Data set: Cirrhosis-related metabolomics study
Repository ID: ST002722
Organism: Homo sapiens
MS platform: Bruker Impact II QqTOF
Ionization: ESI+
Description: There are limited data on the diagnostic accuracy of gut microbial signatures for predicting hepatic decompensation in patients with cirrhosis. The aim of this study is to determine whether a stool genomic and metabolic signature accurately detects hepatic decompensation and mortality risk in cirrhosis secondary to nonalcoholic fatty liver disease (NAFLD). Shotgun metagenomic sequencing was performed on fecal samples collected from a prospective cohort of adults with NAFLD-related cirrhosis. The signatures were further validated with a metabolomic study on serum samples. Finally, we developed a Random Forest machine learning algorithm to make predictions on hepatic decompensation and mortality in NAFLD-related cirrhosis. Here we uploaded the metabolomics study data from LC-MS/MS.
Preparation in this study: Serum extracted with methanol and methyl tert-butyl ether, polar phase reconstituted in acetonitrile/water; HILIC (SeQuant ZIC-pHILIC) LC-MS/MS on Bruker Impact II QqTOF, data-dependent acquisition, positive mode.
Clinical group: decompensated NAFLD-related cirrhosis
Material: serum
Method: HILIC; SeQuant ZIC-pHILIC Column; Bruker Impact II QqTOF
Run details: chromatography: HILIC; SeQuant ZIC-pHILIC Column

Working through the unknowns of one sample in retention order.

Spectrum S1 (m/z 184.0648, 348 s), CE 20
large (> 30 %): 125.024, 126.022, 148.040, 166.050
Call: Ion C5H14NO4S+, likely [M+H]+ of C5H13NO4S; structure open. Some main peaks are unassigned, so the spectrum may be mixed.

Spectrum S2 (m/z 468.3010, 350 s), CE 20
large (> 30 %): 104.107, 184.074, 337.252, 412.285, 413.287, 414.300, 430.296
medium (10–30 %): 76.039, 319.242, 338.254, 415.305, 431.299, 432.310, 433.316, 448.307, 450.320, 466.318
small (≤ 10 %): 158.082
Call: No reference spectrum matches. Formula: undetermined. Small ions: 104.107 C5H14NO+, 76.039 C2H6NO2+.

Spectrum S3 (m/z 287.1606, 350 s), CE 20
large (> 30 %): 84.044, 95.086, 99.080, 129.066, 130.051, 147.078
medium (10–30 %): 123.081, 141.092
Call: Ion C13H23N2O5+, likely [M+H]+ of C13H22N2O5; structure open. Class: Carboxylic acids and derivatives. Confidence 0.79.
Annotated peaks: m/z 84.044 C4H6NO+; m/z 95.086 C7H11+; m/z 99.080 C6H11O+; m/z 123.081 C8H11O+; m/z 129.066 C5H9N2O2+; m/z 130.051 C5H8NO3+; m/z 141.092 C8H13O2+; m/z 147.078 C5H11N2O3+

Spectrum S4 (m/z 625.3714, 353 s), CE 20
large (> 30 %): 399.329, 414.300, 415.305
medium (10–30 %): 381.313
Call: Tentative composition C32H53N2O10+. Another ion of the same compound would help confirm this. Confidence 0.70.
Annotated peaks: m/z 399.329 C27H43O2+; m/z 414.300 C26H40NO3+

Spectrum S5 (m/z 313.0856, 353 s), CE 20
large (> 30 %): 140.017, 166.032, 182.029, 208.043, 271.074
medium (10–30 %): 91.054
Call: Likely Acetaminophen mercapturate, CC(=O)Nc1ccc(O)c(SCC(NC(C)=O)C(=O)O)c1 (C13H16N2O5S, [M+H]+). Class: Carboxylic acids and derivatives. Confidence 0.72.
Annotated peaks: m/z 91.054 C7H7+; m/z 140.017 C6H6NOS+; m/z 166.032 C8H8NOS+; m/z 182.029 C8H8NO2S+ (*Sc1cc(NC(C)=O)ccc1O); m/z 208.043 C10H10NO2S+; m/z 271.074 C11H15N2O4S+
Structure candidates for C13H16N2O5S [M+H]+, most likely first: Acetaminophen mercapturate, CC(=O)Nc1ccc(O)c(SCC(NC(C)=O)C(=O)O)c1, p=72%; other, p=28%

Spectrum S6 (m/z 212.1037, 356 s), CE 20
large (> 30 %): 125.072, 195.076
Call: Ion C9H14N3O3+, likely [M+H]+ of C9H13N3O3; structure open. Confidence 0.74.
Annotated peaks: m/z 125.072 C6H9N2O+; m/z 195.076 C9H11N2O3+

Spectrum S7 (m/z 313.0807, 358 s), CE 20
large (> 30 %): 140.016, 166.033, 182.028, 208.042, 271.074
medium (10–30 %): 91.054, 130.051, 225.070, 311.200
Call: Likely Acetaminophen mercapturate, CC(=O)Nc1ccc(O)c(SCC(NC(C)=O)C(=O)O)c1 (C13H16N2O5S, [M+H]+). Class: Carboxylic acids and derivatives. Confidence 0.73.
Annotated peaks: m/z 91.054 C7H7+; m/z 130.051 C5H8NO3+ (*CC(NC(C)=O)C(=O)O); m/z 140.016 C6H6NOS+; m/z 166.033 C8H8NOS+; m/z 182.028 C8H8NO2S+ (*Sc1cc(NC(C)=O)ccc1O); m/z 225.070 C10H13N2O2S+; m/z 271.074 C11H15N2O4S+
Structure candidates for C13H16N2O5S [M+H]+, most likely first: Acetaminophen mercapturate, CC(=O)Nc1ccc(O)c(SCC(NC(C)=O)C(=O)O)c1, p=73%; other, p=27%

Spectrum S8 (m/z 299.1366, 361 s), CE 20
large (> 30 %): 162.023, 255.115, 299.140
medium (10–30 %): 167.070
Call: Tentative composition C17H19N2O3+. A better scan would help confirm this. Confidence 0.88.
Annotated peaks: m/z 167.070 C9H11O3+; m/z 255.115 C15H15N2O2+; m/z 299.140 C17H19N2O3+ precursor

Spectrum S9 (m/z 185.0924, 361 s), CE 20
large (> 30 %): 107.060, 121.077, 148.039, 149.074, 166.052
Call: Tentative composition C8H13N2O3+. Some main peaks are unassigned, so the spectrum may be mixed.

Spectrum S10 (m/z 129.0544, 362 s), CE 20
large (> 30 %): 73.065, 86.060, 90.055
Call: Tentative composition C6H9O3+. Some main peaks are unassigned, so the spectrum may be mixed.

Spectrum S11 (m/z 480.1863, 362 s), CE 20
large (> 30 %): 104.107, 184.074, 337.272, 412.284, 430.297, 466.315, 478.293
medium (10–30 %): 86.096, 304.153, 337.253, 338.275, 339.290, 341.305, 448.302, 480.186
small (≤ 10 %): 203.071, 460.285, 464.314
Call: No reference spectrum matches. Formula: undetermined. Small ions: 104.107 C5H14NO+, 86.096 C5H12N+. The spectrum may be mixed.

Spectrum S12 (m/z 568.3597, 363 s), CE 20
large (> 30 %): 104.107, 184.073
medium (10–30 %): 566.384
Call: Tentative composition C27H55NO9P+. Class: Glycerophospholipids. Confidence 0.64.
Annotated peaks: m/z 104.107 C5H14NO+; m/z 184.073 C5H15NO4P+

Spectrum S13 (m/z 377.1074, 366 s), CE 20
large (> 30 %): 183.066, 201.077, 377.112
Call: Ion C16H17N4O7+, likely [M+H]+ of C16H16N4O7; structure open. Confidence 0.82.
Annotated peaks: m/z 201.077 C10H9N4O+; m/z 377.112 C16H17N4O7+ precursor
Structure candidates for C16H16N4O7 [M+H]+, most likely first: O=C(O)C1OC(OCc2nnc3c4ccccc4cnn23)C(O)C(O)C1O (in silico), p=21%; other, p=79%

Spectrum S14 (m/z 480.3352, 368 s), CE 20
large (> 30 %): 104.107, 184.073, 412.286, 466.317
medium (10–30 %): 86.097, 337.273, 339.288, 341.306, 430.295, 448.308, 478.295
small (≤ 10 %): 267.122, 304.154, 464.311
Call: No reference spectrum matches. Formula: undetermined. Losses from the precursor: CH4O to 448.308. Small ions: 104.107 C5H14NO+, 86.097 C5H12N+.

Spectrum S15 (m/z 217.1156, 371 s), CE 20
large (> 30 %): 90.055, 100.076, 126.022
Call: Likely 2,5-Bis(acetylamino)pentanoic acid, CC(=O)NCCCC(NC(C)=O)C(=O)O (C9H16N2O4, [M+H]+). Class: Carboxylic acids and derivatives. A better scan would help confirm this. Confidence 0.87.
Annotated peaks: m/z 90.055 C3H8NO2+; m/z 100.076 C5H10NO+ (*CCCNC(C)=O)
Structure candidates for C9H16N2O4 [M+H]+, most likely first: 2,5-Bis(acetylamino)pentanoic acid, CC(=O)NCCCC(NC(C)=O)C(=O)O, p=87%; other, p=13%

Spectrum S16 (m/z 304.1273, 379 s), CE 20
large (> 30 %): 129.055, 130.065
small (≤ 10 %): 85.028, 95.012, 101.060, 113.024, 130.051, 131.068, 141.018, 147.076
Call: [M+H]+ of C15H17N3O4; best candidate, uncertain: indol-3-ylacetylglutamine, NC(=O)CCC(NC(=O)Cc1c[nH]c2ccccc12)C(=O)O. Class: Carboxylic acids and derivatives. A better scan would help confirm this. Confidence 0.61.
Annotated peaks: m/z 85.028 C4H5O2+; m/z 101.060 C5H9O2+; m/z 129.055 C6H9O3+; m/z 130.051 C5H8NO3+; m/z 130.065 C9H8N+; m/z 141.018 C6H5O4+; m/z 147.076 C5H11N2O3+
Structure candidates for C15H17N3O4 [M+H]+, most likely first: indol-3-ylacetylglutamine, NC(=O)CCC(NC(=O)Cc1c[nH]c2ccccc12)C(=O)O, p=61%; other, p=39%

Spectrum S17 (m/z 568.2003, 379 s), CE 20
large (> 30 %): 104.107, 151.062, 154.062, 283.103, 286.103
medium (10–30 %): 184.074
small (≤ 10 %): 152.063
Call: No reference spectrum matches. Formula candidates: C26H34NO13+ 0.20; C21H34N3O15+ 0.11. Small ions: 104.107 C5H14NO+. The spectrum may be mixed.

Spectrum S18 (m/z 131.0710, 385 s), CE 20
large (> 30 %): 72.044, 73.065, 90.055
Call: Tentative composition C6H11O3+. Some main peaks are unassigned, so the spectrum may be mixed.

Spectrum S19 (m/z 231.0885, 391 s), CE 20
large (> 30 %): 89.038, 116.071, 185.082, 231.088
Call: Ion C11H11N4O2+, likely [M+H]+ of C11H10N4O2; structure open. Confidence 0.76.
Annotated peaks: m/z 89.038 C7H5+; m/z 185.082 C10H9N4+; m/z 231.088 C11H11N4O2+ precursor
Structure candidates for C11H10N4O2 [M+H]+, most likely first: Hydralazine pyruvate hydrazone, CC(=NNc1nncc2ccccc12)C(=O)O, p=43%; other, p=57%

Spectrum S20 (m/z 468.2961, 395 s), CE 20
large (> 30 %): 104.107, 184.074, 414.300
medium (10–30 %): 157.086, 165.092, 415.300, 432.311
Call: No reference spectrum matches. Formula candidates: C25H42NO7+ 0.26. Small ions: 104.107 C5H14NO+.

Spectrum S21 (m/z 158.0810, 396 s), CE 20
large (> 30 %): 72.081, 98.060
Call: Ion C7H12NO3+, likely [M+H]+ of C7H11NO3; structure open. Confidence 0.75.
Annotated peaks: m/z 72.081 C4H10N+; m/z 98.060 C5H8NO+

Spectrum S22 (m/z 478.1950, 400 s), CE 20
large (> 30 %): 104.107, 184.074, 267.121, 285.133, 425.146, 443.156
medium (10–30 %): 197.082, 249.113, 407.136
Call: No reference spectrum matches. Formula candidates: C20H32NO12+ 0.25. Losses from the precursor: H2O + NH3 to 443.156. Small ions: 104.107 C5H14NO+.

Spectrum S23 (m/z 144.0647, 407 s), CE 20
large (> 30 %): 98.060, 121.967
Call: The ion is C6H10NO3+. Some main peaks are unassigned, so the spectrum may be mixed.

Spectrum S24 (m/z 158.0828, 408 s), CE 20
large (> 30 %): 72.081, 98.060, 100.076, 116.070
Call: Ion C7H12NO3+, likely [M+H]+ of C7H11NO3; structure open. A better scan would help confirm this. Confidence 0.85.
Annotated peaks: m/z 72.081 C4H10N+; m/z 98.060 C5H8NO+; m/z 100.076 C5H10NO+; m/z 116.070 C5H10NO2+
Structure candidates for C7H11NO3 [M+H]+, most likely first: 1-acetylpyrrolidine-3-carboxylic acid, CC(=O)N1CCC(C(=O)O)C1, p=30%; N-acetylproline, CC(=O)N1CCCC1C(=O)O, p=6%; acetyl 3-iminopentanoate, CCC(=N)CC(=O)OC(C)=O, p=3%; other, p=61%

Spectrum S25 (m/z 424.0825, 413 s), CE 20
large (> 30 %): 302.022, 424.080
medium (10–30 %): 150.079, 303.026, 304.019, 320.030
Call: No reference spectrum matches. Formula candidates: C17H18N3O8S+ 0.13.
